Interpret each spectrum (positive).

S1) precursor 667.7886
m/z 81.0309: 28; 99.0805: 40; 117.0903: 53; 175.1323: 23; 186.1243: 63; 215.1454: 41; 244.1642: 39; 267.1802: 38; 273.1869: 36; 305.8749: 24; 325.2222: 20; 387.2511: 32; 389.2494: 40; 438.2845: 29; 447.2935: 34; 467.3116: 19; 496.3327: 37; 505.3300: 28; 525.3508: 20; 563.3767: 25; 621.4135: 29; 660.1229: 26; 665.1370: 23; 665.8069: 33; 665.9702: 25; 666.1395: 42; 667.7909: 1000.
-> Reads as inorganic or metal-containing ion. A better scan would help confirm this. Observed at 9.9 min.

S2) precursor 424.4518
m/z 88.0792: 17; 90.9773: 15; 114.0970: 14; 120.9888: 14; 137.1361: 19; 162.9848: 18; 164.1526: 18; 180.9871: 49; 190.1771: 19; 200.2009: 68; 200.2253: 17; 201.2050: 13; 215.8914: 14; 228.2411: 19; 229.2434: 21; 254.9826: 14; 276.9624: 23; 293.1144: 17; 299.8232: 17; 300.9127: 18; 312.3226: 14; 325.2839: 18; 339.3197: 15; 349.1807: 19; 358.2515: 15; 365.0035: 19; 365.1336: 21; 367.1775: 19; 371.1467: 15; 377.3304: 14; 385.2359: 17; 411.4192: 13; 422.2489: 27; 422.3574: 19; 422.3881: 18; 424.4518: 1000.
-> Best ion formula, uncertain: C28H58NO+. A better scan would help confirm this. Observed at 9.9 min.

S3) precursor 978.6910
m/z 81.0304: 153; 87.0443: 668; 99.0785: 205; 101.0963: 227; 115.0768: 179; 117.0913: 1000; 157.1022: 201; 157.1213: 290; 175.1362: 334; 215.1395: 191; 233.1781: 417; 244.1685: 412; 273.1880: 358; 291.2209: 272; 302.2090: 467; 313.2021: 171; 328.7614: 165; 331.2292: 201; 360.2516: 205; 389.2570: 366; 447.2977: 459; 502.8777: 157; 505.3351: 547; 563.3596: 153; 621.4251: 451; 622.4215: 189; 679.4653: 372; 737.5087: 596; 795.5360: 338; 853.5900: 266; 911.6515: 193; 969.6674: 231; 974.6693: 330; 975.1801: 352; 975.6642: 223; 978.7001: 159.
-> By mass alone: 117.0913 C6H13O2+, 101.0963 C6H13O+, 87.0443 C4H7O2+. Formula: undetermined. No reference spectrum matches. Observed at 10.0 min.

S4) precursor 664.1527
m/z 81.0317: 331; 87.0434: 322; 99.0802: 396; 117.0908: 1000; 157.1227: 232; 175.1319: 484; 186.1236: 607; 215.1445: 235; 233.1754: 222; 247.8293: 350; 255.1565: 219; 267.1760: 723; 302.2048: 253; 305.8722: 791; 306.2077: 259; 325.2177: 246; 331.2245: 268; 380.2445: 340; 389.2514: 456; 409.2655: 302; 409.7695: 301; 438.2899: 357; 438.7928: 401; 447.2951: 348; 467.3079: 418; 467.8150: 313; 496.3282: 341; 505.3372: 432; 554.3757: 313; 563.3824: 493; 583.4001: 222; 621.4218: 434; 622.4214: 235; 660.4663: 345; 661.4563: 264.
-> By mass alone: 157.1227 C9H17O2+, 117.0908 C6H13O2+, 87.0434 C4H7O2+. Formula: undetermined. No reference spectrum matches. Observed at 10.0 min.

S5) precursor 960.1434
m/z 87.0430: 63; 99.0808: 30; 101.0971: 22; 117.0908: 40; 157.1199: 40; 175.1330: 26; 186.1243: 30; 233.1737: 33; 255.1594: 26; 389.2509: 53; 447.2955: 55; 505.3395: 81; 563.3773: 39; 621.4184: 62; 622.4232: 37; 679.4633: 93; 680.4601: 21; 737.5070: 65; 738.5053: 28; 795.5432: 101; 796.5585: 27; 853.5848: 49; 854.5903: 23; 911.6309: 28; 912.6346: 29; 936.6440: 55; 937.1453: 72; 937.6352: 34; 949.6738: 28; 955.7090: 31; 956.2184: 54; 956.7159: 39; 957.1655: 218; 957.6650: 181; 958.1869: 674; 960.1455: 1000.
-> By mass alone: 117.0908 C6H13O2+, 87.0430 C4H7O2+. Formula: undetermined. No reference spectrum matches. Observed at 9.9 min.

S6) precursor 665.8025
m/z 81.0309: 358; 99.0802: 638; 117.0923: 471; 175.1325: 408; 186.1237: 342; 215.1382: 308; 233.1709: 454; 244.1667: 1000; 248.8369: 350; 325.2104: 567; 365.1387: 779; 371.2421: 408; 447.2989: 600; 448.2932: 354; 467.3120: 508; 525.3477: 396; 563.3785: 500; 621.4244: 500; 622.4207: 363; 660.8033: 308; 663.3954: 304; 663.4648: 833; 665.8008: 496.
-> Reads as inorganic or metal-containing ion. A better scan would help confirm this. Observed at 9.9 min.

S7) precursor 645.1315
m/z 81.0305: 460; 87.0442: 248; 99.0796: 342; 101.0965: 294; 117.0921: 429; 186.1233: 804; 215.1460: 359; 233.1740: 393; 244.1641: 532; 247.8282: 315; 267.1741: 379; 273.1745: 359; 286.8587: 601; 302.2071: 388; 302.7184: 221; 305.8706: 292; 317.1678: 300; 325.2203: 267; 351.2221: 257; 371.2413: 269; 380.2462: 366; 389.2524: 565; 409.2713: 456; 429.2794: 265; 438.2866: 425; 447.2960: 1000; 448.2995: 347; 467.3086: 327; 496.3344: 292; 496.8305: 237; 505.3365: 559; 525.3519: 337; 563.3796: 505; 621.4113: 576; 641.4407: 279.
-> By mass alone: 101.0965 C6H13O+, 87.0442 C4H7O2+. Formula: undetermined. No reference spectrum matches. Observed at 9.8 min.

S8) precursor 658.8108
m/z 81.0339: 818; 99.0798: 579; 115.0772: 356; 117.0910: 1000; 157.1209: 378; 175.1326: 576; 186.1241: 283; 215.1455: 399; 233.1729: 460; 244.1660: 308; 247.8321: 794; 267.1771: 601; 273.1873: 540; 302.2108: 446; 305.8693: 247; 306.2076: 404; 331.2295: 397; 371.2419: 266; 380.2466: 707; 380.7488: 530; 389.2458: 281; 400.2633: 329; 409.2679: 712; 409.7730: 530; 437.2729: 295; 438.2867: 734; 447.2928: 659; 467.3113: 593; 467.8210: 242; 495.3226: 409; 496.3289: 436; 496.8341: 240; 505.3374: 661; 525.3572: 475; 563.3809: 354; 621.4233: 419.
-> By mass alone: 117.0910 C6H13O2+, 81.0339 C5H5O+. Formula: undetermined. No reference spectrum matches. Observed at 10.0 min.

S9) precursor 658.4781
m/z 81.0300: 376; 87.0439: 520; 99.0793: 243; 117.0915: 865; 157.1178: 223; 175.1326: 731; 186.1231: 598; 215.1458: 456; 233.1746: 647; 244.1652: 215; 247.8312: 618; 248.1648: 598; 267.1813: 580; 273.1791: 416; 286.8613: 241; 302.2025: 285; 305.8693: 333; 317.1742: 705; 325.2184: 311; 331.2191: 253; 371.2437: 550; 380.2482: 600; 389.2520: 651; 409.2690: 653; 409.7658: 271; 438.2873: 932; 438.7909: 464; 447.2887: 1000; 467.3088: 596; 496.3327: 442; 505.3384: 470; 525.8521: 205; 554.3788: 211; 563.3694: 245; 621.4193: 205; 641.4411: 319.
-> By mass alone: 117.0915 C6H13O2+, 87.0439 C4H7O2+. Formula: undetermined. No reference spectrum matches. Observed at 10.0 min.

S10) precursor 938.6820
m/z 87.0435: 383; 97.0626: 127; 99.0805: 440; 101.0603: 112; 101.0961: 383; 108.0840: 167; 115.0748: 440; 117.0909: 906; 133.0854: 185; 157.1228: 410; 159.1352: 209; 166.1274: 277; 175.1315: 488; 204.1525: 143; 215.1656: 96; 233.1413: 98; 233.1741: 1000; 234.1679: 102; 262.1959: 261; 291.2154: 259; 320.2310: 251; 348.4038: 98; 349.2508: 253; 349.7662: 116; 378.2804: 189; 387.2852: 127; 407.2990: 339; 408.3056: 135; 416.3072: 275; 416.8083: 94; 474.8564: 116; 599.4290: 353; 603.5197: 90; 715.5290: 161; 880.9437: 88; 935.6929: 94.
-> By mass alone: 157.1228 C9H17O2+, 117.0909 C6H13O2+, 101.0961 C6H13O+, 101.0603 C5H9O2+, 99.0805 C6H11O+, 87.0435 C4H7O2+. Formula: undetermined. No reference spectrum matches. Observed at 9.8 min.

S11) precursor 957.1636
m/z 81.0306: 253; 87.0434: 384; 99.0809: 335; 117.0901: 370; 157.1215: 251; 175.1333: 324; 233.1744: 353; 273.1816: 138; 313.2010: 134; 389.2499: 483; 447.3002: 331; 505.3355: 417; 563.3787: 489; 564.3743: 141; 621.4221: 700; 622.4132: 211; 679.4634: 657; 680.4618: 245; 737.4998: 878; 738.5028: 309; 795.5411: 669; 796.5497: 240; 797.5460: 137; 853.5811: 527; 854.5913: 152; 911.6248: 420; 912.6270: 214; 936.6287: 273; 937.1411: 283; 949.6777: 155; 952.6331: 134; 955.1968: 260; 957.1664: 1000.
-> By mass alone: 99.0809 C6H11O+, 87.0434 C4H7O2+. Formula: undetermined. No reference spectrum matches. Observed at 9.8 min.

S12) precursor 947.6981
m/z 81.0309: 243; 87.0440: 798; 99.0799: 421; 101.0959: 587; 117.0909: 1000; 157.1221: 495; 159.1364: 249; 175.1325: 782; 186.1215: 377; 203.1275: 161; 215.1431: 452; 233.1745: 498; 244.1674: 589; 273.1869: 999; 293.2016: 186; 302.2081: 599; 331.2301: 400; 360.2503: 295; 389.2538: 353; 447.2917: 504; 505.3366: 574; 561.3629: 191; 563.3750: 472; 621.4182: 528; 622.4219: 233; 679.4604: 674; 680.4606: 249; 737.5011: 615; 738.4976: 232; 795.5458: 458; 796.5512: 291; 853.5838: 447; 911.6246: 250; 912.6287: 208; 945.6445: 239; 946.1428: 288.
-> By mass alone: 157.1221 C9H17O2+, 117.0909 C6H13O2+, 87.0440 C4H7O2+. Formula: undetermined. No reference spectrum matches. Observed at 9.8 min.

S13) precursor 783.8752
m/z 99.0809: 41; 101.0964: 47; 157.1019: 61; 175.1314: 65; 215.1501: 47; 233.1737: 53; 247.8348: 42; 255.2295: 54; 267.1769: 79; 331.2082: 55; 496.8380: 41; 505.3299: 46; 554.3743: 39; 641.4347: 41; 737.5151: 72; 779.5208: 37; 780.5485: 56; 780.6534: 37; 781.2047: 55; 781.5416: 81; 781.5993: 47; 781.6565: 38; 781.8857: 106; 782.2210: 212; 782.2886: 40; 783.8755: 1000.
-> By mass alone: 101.0964 C6H13O+, 99.0809 C6H11O+. Formula: undetermined. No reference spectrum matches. Observed at 9.9 min.

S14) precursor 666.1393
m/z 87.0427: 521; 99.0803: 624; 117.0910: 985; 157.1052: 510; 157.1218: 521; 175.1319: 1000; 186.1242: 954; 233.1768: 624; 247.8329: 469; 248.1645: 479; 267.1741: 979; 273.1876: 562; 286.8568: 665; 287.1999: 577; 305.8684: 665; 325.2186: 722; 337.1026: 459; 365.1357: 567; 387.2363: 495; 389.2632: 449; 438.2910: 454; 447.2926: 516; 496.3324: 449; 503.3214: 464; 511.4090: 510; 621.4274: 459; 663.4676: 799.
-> Reads as inorganic or metal-containing ion. A better scan would help confirm this. Observed at 9.9 min.

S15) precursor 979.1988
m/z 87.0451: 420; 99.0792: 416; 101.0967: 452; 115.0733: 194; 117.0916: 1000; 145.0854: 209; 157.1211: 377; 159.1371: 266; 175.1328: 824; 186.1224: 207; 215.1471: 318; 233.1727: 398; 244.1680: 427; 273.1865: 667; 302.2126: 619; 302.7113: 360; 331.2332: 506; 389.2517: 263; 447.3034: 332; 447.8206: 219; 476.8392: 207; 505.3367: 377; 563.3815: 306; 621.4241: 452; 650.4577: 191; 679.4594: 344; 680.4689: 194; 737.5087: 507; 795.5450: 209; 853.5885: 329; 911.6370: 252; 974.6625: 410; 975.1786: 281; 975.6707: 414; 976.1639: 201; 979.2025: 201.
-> By mass alone: 117.0916 C6H13O2+, 101.0967 C6H13O+. Formula: undetermined. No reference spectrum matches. Observed at 10.0 min.

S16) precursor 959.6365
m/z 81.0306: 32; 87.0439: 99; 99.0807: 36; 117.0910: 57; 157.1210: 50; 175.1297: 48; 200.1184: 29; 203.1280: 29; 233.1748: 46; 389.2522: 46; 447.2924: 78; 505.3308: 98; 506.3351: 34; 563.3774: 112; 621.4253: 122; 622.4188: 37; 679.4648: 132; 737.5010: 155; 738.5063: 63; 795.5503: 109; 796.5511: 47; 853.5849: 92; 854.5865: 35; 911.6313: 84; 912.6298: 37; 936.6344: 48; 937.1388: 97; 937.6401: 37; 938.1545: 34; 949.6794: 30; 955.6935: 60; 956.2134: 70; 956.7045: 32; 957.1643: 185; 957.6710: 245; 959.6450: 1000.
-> Neutral losses: CH4S to 911.6313. By mass alone: 117.0910 C6H13O2+, 99.0807 C6H11O+, 87.0439 C4H7O2+. Formula: undetermined. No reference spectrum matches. Observed at 9.8 min.

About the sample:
Source: Homo sapiens
MS platform: maXis
Preparation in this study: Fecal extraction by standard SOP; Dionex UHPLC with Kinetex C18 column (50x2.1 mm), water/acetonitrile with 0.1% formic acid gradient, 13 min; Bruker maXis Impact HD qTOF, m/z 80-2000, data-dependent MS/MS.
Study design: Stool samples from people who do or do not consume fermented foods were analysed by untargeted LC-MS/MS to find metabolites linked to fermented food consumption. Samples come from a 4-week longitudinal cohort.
This injection: material: feces
Data set: Danone fermentation study
Tags: fecal, fermentation, fermented foods
